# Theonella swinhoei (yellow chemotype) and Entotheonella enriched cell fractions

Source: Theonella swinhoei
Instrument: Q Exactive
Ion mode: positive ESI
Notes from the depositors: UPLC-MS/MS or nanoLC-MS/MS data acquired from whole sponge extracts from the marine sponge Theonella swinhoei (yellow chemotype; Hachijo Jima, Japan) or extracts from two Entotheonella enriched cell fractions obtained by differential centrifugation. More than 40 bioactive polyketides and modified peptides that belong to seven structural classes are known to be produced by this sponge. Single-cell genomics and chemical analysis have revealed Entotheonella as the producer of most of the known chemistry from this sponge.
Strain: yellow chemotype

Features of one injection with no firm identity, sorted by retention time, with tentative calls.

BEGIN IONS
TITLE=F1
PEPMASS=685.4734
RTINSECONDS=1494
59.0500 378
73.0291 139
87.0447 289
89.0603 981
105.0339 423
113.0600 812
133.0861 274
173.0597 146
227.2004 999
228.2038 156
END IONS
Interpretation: Likely formula C34H68O13 ([M+H]+, ion C34H69O13+). (p = 0.78).
Candidates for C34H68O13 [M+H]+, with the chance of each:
- CCCCCCCCCCCC(=O)OCCOCCOCCOCCOCCOCCOCCOCCOCCOCCOCCO: 0.54
- something else: 0.46
Annotated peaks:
- m/z 59.0500 C3H7O+
- m/z 73.0291 C3H5O2+
- m/z 87.0447 C4H7O2+
- m/z 89.0603 C4H9O2+
- m/z 105.0339 C7H5O+
- m/z 113.0600 C6H9O2+
- m/z 227.2004 C14H27O2+

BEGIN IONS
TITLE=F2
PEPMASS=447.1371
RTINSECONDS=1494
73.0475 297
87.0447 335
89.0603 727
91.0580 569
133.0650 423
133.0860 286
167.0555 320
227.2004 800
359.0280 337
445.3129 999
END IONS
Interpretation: Low-mass fragments fit 89.0603 C4H9O2+, 87.0447 C4H7O2+. Often a marker: 89.0603 (polyethylene glycol unit); isomers are possible.

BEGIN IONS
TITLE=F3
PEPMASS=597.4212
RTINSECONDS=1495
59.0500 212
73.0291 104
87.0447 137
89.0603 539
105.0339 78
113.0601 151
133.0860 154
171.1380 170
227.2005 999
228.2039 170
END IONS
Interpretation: Ion formula probably C30H61O11+. (p = 0.68).
Candidates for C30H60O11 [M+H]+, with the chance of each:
- CCCCCCCCCCCC(=O)OCCOCCOCCOCCOCCOCCOCCOCCOCCO: 0.28
- something else: 0.72
Annotated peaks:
- m/z 59.0500 C3H7O+
- m/z 73.0291 C3H5O2+
- m/z 87.0447 C4H7O2+
- m/z 89.0603 C4H9O2+
- m/z 105.0339 C7H5O+
- m/z 113.0601 C6H9O2+
- m/z 171.1380 C10H19O2+
- m/z 227.2005 C14H27O2+

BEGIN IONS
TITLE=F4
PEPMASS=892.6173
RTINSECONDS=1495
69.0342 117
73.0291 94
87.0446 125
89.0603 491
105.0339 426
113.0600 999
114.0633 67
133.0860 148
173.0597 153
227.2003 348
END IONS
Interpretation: Tentatively CCCCCCCCCCCC(=O)OCCOCCOCCOCCOCCOCCOCCOCCOCCOCCOCCOCCOCCOCCOCCOC or a related isomer (C43H86O17, [M+NH4]+). (p = 0.58).
Candidates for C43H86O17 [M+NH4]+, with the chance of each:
- CCCCCCCCCCCC(=O)OCCOCCOCCOCCOCCOCCOCCOCCOCCOCCOCCOCCOCCOCCOCCOC: 0.58
- something else: 0.42
Annotated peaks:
- m/z 69.0342 C4H5O+
- m/z 73.0291 C3H5O2+
- m/z 87.0446 C4H7O2+
- m/z 89.0603 C4H9O2+
- m/z 105.0339 C7H5O+
- m/z 113.0600 C6H9O2+
- m/z 227.2003 C14H27O2+

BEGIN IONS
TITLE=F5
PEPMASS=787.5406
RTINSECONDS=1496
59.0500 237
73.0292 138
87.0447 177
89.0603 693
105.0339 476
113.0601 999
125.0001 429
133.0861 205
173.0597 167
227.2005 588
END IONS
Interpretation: Ion formula probably C39H79O15+. Another ion of the same compound would help confirm this. (p = 0.75).
Annotated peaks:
- m/z 59.0500 C3H7O+
- m/z 73.0292 C3H5O2+
- m/z 87.0447 C4H7O2+
- m/z 89.0603 C4H9O2+
- m/z 105.0339 C7H5O+
- m/z 113.0601 C6H9O2+
- m/z 227.2005 C14H27O2+

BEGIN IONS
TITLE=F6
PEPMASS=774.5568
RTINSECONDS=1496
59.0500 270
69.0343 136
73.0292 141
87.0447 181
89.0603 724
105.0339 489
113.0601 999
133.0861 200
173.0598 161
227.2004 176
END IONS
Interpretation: Low-mass fragments fit 89.0603 C4H9O2+, 87.0447 C4H7O2+, 73.0292 C3H5O2+, 59.0500 C3H7O+. Often a marker: 89.0603 (polyethylene glycol unit); isomers are possible.

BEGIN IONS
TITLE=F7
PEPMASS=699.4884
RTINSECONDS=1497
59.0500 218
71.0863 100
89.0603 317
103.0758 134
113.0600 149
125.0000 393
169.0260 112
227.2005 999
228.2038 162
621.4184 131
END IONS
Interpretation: Tentatively CCCCCCCCCCCC(=O)OCCOCCOCCOCCOCCOCCOCCOCCOCCOCCOCCOC or a related isomer (C35H70O13, [M+H]+). (p = 0.65).
Candidates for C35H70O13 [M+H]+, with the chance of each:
- CCCCCCCCCCCC(=O)OCCOCCOCCOCCOCCOCCOCCOCCOCCOCCOCCOC: 0.65
- something else: 0.35
Annotated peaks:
- m/z 59.0500 C3H7O+
- m/z 71.0863 C5H11+
- m/z 89.0603 C4H9O2+
- m/z 103.0758 C5H11O2+
- m/z 113.0600 C6H9O2+
- m/z 227.2005 C14H27O2+
- m/z 621.4184 C32H61O11+ (loss of C3H10O2)

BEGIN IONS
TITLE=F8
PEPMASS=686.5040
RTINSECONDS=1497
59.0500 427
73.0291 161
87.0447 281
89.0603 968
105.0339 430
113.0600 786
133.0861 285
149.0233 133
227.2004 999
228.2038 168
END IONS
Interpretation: Ion formula probably C34H72NO12+. The call may need more than this one scan. (p = 0.63).
Candidates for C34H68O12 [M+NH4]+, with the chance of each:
- CCCCCCCCCCCCOCCOCCOCCOCCOCCOCCOCCOCCOCCOCCOC(C)=O: 0.23
- something else: 0.77
Annotated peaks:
- m/z 59.0500 C3H7O+
- m/z 73.0291 C3H5O2+
- m/z 87.0447 C4H7O2+
- m/z 89.0603 C4H9O2+
- m/z 105.0339 C7H5O+
- m/z 113.0600 C6H9O2+
- m/z 227.2004 C14H27O2+

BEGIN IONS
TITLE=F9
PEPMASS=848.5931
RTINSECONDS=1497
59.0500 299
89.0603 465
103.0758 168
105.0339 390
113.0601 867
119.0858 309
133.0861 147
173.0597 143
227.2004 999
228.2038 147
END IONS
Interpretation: Ion formula probably C41H86NO16+. (p = 0.68).
Candidates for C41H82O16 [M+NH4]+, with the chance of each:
- CCCCCCCCCCCC(=O)OCCOCCOCCOCCOCCOCCOCCOCCOCCOCCOCCOCCOCCOCCOC: 0.51
- something else: 0.49
Annotated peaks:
- m/z 59.0500 C3H7O+
- m/z 89.0603 C4H9O2+
- m/z 103.0758 C5H11O2+
- m/z 105.0339 C7H5O+
- m/z 113.0601 C6H9O2+
- m/z 119.0858 C9H11+
- m/z 227.2004 C14H27O2+

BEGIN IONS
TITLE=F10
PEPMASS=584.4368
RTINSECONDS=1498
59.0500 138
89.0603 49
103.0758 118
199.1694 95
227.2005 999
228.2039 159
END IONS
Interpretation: [M+NH4]+ of C29H58O10; probably CCCCCCCCCCCC(=O)OCCOCCOCCOCCOCCOCCOCCOCCOC or a near isomer. (p = 0.73).
Candidates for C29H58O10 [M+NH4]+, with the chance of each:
- CCCCCCCCCCCC(=O)OCCOCCOCCOCCOCCOCCOCCOCCOC: 0.73
- something else: 0.27
Annotated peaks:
- m/z 59.0500 C3H7O+
- m/z 89.0603 C4H9O2+
- m/z 103.0758 C5H11O2+
- m/z 199.1694 C12H23O2+
- m/z 227.2005 C14H27O2+

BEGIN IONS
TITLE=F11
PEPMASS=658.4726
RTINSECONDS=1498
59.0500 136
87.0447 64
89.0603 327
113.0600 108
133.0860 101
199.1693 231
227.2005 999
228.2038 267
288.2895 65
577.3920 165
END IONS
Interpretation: Tentatively CCCCCCCCCCCC(=O)OCCOCCOCCOCCOCCOCCOCCOCCOCCOCCO or a related isomer (C32H64O12, [M+NH4]+). (p = 0.52).
Candidates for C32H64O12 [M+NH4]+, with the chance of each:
- CCCCCCCCCCCC(=O)OCCOCCOCCOCCOCCOCCOCCOCCOCCOCCO: 0.39
- something else: 0.61
Annotated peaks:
- m/z 59.0500 C3H7O+
- m/z 87.0447 C4H7O2+
- m/z 89.0603 C4H9O2+
- m/z 113.0600 C6H9O2+
- m/z 199.1693 C12H23O2+
- m/z 227.2005 C14H27O2+
- m/z 288.2895 C17H38NO2+
- m/z 577.3920 C30H57O10+ (loss of C2H11NO2)

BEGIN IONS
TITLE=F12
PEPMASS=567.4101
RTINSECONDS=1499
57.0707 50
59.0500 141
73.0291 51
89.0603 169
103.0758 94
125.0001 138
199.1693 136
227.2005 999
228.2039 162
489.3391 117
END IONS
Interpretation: Likely formula C29H58O10 ([M+H]+, ion C29H59O10+). (p = 0.81).
Candidates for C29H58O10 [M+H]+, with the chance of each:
- CCCCCCCCCCCC(=O)OCCOCCOCCOCCOCCOCCOCCOCCOC: 0.55
- something else: 0.45
Annotated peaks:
- m/z 57.0707 C4H9+
- m/z 59.0500 C3H7O+
- m/z 73.0291 C3H5O2+
- m/z 89.0603 C4H9O2+
- m/z 103.0758 C5H11O2+
- m/z 199.1693 C12H23O2+
- m/z 227.2005 C14H27O2+
- m/z 489.3391 C26H49O8+ (loss of C3H10O2)

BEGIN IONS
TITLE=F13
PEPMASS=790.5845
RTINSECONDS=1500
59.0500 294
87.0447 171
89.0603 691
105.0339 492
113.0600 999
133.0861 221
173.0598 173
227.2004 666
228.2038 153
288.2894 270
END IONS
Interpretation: Low-mass fragments fit 89.0603 C4H9O2+, 87.0447 C4H7O2+, 59.0500 C3H7O+. Often a marker: 89.0603 (polyethylene glycol unit); isomers are possible.

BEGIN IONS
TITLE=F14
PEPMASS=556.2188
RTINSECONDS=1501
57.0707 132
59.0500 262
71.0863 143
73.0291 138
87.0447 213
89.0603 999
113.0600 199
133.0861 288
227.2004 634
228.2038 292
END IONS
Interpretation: Low-mass fragments fit 89.0603 C4H9O2+, 87.0447 C4H7O2+, 73.0291 C3H5O2+, 71.0863 C5H11+, 59.0500 C3H7O+, 57.0707 C4H9+. Often a marker: 89.0603 (polyethylene glycol unit); isomers are possible. Candidate ion formulas, none certain: C29H34NO10+ (90% of fragment height).

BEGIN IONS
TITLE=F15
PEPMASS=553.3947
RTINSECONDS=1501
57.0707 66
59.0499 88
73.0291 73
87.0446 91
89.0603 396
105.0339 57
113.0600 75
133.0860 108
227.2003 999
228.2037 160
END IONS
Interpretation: Ion formula probably C28H57O10+. (p = 0.80).
Annotated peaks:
- m/z 57.0707 C4H9+
- m/z 59.0499 C3H7O+
- m/z 73.0291 C3H5O2+
- m/z 87.0446 C4H7O2+
- m/z 89.0603 C4H9O2+
- m/z 105.0339 C7H5O+
- m/z 113.0600 C6H9O2+
- m/z 227.2003 C14H27O2+
